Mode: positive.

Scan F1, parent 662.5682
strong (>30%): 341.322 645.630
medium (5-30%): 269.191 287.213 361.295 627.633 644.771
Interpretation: Best ion formula, uncertain: C41H76NO5+. A better scan would help confirm this. Much of the strong signal is not assigned to this ion. Retention 61.9 min.

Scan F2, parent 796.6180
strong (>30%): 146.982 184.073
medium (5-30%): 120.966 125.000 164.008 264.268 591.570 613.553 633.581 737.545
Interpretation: Best ion formula, uncertain: C44H88NNaO7P+. Likely class: Glycerophospholipids. Retention 62.2 min.
Assigned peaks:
737.545 C41H79NaO7P+ (loss of C3H9N)
633.581 C41H77O4+
591.570 C39H75O3+
264.268 C18H34N+
164.008 C2H8NNaO4P+
146.982 C2H5NaO4P+

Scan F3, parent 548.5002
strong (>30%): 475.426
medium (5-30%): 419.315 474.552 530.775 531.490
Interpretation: Composition C35H66NO3+; not identified further. A better scan would help confirm this. Much of the strong signal is not assigned to this ion. Retention 62.3 min.

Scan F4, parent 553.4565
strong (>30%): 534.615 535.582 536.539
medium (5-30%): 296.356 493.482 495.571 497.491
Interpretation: Best ion formula, uncertain: C35H62NaO3+. This ion alone may not settle the call. Retention 62.4 min.

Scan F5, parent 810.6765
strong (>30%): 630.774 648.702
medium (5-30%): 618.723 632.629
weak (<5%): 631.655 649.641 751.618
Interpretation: Best ion formula, uncertain: C48H92NO8+. Much of the strong signal is not assigned to this ion. Retention 62.7 min.

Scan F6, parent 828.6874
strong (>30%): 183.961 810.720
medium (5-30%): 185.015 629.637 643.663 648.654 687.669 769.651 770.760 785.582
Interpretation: Best ion formula, uncertain: C48H94NO9+. A better scan would help confirm this. Much of the strong signal is not assigned to this ion. Retention 62.7 min.

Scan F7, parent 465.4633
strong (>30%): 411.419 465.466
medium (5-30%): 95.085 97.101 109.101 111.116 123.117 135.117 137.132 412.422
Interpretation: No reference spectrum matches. Formula candidates: C31H61O2+ (94% of fragment height). Assuming C31H61O2+: fragments: 411.419 C27H55O2+, 137.132 C10H17+, 135.117 C10H15+, 123.117 C9H15+, 111.116 C8H15+, 109.101 C8H13+, 97.101 C7H13+, 95.085 C7H11+. Retention 62.7 min.

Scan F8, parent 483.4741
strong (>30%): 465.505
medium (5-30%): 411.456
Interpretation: Best ion formula, uncertain: C31H63O3+. A better scan would help confirm this. Much of the strong signal is not assigned to this ion. Retention 62.8 min.

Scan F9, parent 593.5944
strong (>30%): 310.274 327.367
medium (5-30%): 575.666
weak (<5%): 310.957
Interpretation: Best ion formula, uncertain: C38H77N2O2+. A better scan would help confirm this. Much of the strong signal is not assigned to this ion. Retention 62.8 min.

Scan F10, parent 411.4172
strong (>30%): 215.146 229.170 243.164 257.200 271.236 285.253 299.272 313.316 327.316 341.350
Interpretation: Best ion formula, uncertain: C27H55O2+. A better scan would help confirm this. Much of the strong signal is not assigned to this ion. Retention 62.8 min.

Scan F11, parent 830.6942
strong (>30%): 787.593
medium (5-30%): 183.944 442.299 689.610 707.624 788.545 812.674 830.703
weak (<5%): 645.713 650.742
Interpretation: Composition C48H97NO7P+; not identified further. A better scan would help confirm this. Much of the strong signal is not assigned to this ion. Retention 62.8 min.

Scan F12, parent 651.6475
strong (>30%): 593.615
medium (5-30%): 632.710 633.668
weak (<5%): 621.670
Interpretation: Likely inorganic or metal-containing ion. Retention 62.8 min.

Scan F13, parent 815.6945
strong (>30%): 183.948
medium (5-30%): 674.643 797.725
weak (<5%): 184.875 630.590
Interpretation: Best ion formula, uncertain: C47H96N2O6P+. A better scan would help confirm this. Much of the strong signal is not assigned to this ion. Retention 62.9 min.

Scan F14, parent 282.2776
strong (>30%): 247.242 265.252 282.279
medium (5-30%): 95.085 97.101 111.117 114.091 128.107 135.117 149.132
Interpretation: A weak lead: FA 18:1 amide, C18H35NO, [M+H]+. Retention 63.0 min.
Assigned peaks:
282.279 C18H36NO+ (precursor)
265.252 C18H33O+ (loss of NH3)
247.242 C18H31+ (loss of H2O + NH3)
149.132 C11H17+
135.117 C10H15+
128.107 C7H14NO+
114.091 C6H12NO+
111.117 C8H15+
97.101 C7H13+
95.085 C7H11+

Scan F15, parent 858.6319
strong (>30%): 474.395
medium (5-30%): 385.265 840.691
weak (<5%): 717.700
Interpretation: Composition C51H89NO7P+; not identified further. Likely class: Glycerophospholipids. A better scan would help confirm this. Retention 63.1 min.
Assigned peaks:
474.395 C30H52NO3+

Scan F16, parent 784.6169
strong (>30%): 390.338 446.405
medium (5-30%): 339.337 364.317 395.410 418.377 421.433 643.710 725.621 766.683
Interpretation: Best ion formula, uncertain: C45H87NO7P+. Retention 63.1 min.

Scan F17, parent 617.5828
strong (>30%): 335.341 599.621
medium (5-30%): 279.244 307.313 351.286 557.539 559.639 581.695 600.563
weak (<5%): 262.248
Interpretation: Best ion formula, uncertain: C41H77O3+. A better scan would help confirm this. Retention 63.3 min.

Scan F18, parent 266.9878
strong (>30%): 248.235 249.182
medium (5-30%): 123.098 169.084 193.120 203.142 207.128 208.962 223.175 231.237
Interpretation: Likely inorganic or metal-containing ion. A better scan would help confirm this. Retention 63.3 min.

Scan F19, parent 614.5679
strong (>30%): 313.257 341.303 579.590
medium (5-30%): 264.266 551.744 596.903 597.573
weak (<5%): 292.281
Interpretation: Best ion formula, uncertain: C37H76NO5+. A better scan would help confirm this. Much of the strong signal is not assigned to this ion. Retention 63.4 min.

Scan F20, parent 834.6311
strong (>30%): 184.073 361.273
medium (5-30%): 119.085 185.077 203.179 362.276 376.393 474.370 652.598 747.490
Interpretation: Best ion formula, uncertain: C49H89NO7P+. Likely class: Glycerophospholipids. Retention 63.4 min.
Assigned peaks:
474.370 C26H53NO4P+
376.393 C26H50N+
361.273 C23H37O3+
203.179 C15H23+
184.073 C5H15NO4P+
119.085 C9H11+

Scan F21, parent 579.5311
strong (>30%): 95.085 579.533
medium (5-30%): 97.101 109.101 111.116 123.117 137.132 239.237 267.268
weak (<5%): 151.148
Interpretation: Best ion formula, uncertain: C37H71O4+. Retention 63.4 min.
Assigned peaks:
579.533 C37H71O4+ (precursor)
267.268 C18H35O+
239.237 C16H31O+
151.148 C11H19+
137.132 C10H17+
123.117 C9H15+
111.116 C8H15+
109.101 C8H13+
97.101 C7H13+
95.085 C7H11+

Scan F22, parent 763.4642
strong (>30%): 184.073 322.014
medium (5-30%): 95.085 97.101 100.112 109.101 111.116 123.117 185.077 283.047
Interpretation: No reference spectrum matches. No formula scored well. By mass alone: 123.117 C9H15+, 111.116 C8H15+, 109.101 C8H13+, 100.112 C6H14N+, 97.101 C7H13+, 95.085 C7H11+. Retention 63.5 min.

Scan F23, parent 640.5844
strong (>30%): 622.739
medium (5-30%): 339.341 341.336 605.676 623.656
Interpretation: Composition C39H78NO5+; not identified further. A better scan would help confirm this. Much of the strong signal is not assigned to this ion. Retention 63.6 min.

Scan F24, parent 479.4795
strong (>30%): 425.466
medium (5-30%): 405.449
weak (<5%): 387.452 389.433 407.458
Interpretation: Best ion formula, uncertain: C32H63O2+. A better scan would help confirm this. Much of the strong signal is not assigned to this ion. Retention 63.8 min.

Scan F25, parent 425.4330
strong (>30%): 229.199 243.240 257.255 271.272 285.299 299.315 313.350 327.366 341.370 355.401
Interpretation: Best ion formula, uncertain: C28H57O2+. Much of the strong signal is not assigned to this ion. Retention 63.9 min.

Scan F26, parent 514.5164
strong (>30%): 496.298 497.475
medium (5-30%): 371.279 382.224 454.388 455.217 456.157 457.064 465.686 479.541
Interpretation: Best ion formula, uncertain: C32H68NO3+. A better scan would help confirm this. Retention 63.9 min.

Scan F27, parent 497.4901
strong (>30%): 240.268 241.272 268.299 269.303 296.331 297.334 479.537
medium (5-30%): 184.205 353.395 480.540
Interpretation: Best ion formula, uncertain: C32H65O3+. A better scan would help confirm this. Retention 63.9 min.

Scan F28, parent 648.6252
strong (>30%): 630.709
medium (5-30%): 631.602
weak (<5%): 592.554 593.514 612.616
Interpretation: Composition C42H82NO3+; not identified further. A better scan would help confirm this. Retention 63.9 min.

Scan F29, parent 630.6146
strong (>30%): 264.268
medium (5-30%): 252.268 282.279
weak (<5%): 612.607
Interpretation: A weak lead: Cer 42:2;O2, C42H81NO3, [M+H-H2O]+. Retention 63.9 min.
Assigned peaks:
282.279 C18H36NO+
264.268 C18H34N+
252.268 C17H34N+

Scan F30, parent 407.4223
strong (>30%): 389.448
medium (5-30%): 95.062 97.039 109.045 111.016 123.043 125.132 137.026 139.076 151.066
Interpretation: Composition C28H55O+; not identified further. A better scan would help confirm this. Much of the strong signal is not assigned to this ion. Retention 64.0 min.

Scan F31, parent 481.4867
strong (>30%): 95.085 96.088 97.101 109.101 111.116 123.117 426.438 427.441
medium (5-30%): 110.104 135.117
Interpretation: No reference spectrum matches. No formula scored well. By mass alone: 135.117 C10H15+, 123.117 C9H15+, 111.116 C8H15+, 109.101 C8H13+, 97.101 C7H13+, 95.085 C7H11+. Retention 64.0 min.

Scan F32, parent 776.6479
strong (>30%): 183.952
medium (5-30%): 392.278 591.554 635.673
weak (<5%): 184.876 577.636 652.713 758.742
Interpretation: Composition C44H91NO7P+; not identified further. A better scan would help confirm this. Retention 64.1 min.

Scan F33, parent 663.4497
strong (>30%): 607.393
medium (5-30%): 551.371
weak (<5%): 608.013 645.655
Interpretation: Composition C42H64O4P+; not identified further. A better scan would help confirm this. Retention 64.1 min.

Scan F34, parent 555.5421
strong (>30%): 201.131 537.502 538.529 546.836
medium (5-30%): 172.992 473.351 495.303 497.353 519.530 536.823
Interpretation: Best ion formula, uncertain: C34H71N2O3+. A better scan would help confirm this. Retention 64.1 min.

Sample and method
Sample origin: Homo sapiens
MS platform: LTQ Orbitrap Velos
Time: 7 hours
Material: Calu-3 2B4 cells
Method: lipidomics, positive mode
Treatment: MERS-CoV expressing RFP infection
Project: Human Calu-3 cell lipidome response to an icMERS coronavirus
